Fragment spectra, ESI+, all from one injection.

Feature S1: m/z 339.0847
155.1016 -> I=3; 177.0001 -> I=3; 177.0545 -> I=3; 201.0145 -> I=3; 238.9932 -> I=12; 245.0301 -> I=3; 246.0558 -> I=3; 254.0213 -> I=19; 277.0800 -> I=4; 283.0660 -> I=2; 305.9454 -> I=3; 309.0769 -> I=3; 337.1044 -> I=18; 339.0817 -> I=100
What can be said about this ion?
C17H16NaO6+; most likely C17H16O6 as [M+Na]+. No structure assigned. RT 302 s.

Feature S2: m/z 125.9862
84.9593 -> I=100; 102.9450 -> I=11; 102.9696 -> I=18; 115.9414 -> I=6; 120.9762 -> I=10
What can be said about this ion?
Probably not a sample metabolite as such: calcium adduct ion, CaC3H4NO2+. RT 891 s.

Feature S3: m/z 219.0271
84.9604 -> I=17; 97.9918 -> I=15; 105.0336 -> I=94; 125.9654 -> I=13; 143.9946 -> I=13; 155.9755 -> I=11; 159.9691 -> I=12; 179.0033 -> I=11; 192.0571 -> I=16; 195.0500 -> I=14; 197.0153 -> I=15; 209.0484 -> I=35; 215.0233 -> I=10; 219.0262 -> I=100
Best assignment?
Mass differences fit C2H5NO2 to 143.9946. RT 16 s.

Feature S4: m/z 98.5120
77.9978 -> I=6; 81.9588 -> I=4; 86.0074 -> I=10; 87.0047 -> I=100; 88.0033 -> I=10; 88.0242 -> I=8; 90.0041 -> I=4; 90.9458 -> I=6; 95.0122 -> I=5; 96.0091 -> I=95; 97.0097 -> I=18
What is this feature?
No confident match or formula. RT 886 s.

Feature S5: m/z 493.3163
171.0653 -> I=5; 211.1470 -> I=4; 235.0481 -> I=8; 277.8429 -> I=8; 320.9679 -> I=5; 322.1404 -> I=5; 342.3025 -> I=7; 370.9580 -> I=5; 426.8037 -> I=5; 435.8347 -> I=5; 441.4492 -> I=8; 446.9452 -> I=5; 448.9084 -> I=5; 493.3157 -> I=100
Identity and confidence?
Best ion formula, uncertain: C26H46NaO7+. This ion alone may not settle the call. RT 453 s.

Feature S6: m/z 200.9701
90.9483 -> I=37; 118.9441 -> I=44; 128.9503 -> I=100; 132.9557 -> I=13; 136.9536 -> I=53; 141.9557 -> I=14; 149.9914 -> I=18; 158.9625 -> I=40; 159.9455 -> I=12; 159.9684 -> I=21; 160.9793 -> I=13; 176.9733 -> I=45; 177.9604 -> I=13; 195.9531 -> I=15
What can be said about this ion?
Best ion formula, uncertain: C9H3ClNaO2+. This scan alone may not settle the call. Much of the strong signal is not assigned to this ion. RT 901 s.

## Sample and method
Organism: Citrus medica
Acquired on: maXis 4G
Preparation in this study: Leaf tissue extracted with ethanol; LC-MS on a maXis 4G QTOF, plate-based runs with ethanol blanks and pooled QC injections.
Extract: ethanol
Material: leaf
Strain: Citron
Dataset: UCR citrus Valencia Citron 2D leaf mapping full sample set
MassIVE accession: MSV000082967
